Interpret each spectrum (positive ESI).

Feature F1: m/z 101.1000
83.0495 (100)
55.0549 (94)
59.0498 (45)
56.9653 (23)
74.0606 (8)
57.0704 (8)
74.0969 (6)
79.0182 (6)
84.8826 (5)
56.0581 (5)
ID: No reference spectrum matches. No formula scored well. tR 223 s.

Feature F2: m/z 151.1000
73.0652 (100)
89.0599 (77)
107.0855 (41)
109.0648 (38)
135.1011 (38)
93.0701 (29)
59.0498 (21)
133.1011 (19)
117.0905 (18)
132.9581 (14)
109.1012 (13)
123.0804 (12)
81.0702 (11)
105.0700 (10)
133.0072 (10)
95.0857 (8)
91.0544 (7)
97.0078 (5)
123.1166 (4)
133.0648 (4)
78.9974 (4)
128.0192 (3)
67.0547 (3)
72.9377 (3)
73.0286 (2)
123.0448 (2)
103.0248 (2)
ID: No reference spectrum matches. No formula scored well. Low-mass fragments fit 123.0804 C8H11O+, 109.1012 C8H13+, 109.0648 C7H9O+, 107.0855 C8H11+, 105.0700 C8H9+, 95.0857 C7H11+, 93.0701 C7H9+, 81.0702 C6H9+. tR 230 s.

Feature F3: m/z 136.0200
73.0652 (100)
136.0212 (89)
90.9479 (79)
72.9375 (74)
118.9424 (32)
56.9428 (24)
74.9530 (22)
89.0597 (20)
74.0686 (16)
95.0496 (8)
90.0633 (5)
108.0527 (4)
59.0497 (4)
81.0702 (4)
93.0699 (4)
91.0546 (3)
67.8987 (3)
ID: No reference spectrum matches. No formula scored well. tR 233 s.

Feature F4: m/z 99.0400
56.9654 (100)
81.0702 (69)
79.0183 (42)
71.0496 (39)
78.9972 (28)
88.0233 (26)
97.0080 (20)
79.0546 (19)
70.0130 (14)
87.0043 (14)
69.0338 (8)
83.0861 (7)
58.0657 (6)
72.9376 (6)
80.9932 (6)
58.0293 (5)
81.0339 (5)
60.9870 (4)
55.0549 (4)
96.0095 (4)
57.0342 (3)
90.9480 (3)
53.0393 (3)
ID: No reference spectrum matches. No formula scored well. tR 226 s.

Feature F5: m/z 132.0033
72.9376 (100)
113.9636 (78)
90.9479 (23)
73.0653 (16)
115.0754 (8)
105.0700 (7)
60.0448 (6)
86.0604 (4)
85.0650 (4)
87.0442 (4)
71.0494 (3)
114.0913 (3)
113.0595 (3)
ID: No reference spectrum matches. No formula scored well. tR 229 s.

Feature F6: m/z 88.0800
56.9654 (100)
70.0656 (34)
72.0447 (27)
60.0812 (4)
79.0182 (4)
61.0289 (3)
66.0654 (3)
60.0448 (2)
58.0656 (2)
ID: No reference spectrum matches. No formula scored well. tR 230 s.

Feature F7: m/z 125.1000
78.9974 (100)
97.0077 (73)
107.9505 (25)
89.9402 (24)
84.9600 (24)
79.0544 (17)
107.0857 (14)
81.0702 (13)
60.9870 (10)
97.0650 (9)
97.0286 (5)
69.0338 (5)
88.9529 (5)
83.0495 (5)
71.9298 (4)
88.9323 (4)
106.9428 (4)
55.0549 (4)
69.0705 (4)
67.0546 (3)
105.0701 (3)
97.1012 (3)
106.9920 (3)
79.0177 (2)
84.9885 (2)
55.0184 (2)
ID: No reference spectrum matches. No formula scored well. tR 226 s.

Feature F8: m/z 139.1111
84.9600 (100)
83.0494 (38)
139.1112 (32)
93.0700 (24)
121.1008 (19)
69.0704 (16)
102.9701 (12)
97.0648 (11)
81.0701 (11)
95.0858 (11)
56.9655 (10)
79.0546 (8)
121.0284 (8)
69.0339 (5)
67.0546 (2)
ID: Peaks explained: 121.1008 C9H13+, 97.0648 C6H9O+, 93.0700 C7H9+, 83.0494 C5H7O+, 81.0701 C6H9+, 69.0704 C5H9+. The ion is C9H15O+. tR 230 s.
Candidates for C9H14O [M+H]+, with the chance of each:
- Trans,cis-2,6-Nonadienal, CCC=CCCC=CC=O 14%
- 7-methyloct-6-en-1-yn-3-ol, C#CC(O)CCC=C(C)C 5%
- CC(C)C1C=CC(=O)CC1 5%
- none of these 76%

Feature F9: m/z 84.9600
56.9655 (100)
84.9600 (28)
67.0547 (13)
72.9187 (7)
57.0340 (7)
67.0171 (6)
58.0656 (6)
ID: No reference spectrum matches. No formula scored well. Mass differences fit CO to 56.9655. tR 233 s.

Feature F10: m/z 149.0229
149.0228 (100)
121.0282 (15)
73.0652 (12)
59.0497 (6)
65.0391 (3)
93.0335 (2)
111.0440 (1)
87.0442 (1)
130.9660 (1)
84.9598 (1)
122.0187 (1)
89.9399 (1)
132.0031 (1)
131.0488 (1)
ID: The ion is C8H5O3+. A better scan would help confirm this. tR 222 s.

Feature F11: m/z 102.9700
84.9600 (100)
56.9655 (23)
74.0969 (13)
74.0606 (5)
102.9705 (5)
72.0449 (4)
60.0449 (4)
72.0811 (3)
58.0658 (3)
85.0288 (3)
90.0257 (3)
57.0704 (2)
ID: Reads as inorganic or metal-containing ion. A better scan would help confirm this. tR 223 s.

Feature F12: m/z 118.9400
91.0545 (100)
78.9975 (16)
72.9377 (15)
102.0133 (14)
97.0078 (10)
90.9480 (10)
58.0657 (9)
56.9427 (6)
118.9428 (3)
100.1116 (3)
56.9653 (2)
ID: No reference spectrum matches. No formula scored well. tR 227 s.

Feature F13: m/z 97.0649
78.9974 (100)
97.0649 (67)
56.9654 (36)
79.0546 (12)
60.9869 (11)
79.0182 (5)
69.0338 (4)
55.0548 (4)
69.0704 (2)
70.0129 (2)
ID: Ion formula probably C6H9O+. A better scan would help confirm this. tR 232 s.

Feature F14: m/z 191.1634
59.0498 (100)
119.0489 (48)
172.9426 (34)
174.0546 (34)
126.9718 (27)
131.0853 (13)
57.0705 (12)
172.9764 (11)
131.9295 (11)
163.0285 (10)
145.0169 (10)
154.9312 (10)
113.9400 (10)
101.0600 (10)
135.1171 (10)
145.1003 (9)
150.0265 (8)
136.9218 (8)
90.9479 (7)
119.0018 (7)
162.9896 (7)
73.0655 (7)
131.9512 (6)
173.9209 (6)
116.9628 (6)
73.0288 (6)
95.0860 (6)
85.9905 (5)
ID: Ion formula probably C10H23O3+. Much of the strong signal is not assigned to this ion. tR 227 s.

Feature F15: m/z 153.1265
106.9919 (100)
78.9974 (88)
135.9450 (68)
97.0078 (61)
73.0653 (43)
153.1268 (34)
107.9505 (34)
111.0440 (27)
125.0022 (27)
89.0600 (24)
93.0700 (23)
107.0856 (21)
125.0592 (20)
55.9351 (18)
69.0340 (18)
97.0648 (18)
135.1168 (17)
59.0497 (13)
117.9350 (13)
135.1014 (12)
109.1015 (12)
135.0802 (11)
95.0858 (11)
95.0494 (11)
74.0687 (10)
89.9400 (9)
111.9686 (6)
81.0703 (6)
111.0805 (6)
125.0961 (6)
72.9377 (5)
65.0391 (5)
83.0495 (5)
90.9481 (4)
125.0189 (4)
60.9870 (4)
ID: Peaks explained: 135.1168 C10H15+, 107.0856 C8H11+, 97.0648 C6H9O+, 93.0700 C7H9+, 73.0653 C4H9O+, 69.0340 C4H5O+. Likely formula C10H16O ([M+H]+, ion C10H17O+). Much of the strong signal is not assigned to this ion. tR 225 s.

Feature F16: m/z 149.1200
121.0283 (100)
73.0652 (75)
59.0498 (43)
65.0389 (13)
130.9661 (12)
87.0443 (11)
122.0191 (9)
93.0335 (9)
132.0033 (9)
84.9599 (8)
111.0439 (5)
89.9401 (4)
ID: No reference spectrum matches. No formula scored well. tR 228 s.

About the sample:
The study covers: Bacteria, Fungi
Instrument: Q Exactive Plus
Material: building material coupon swab
Setting: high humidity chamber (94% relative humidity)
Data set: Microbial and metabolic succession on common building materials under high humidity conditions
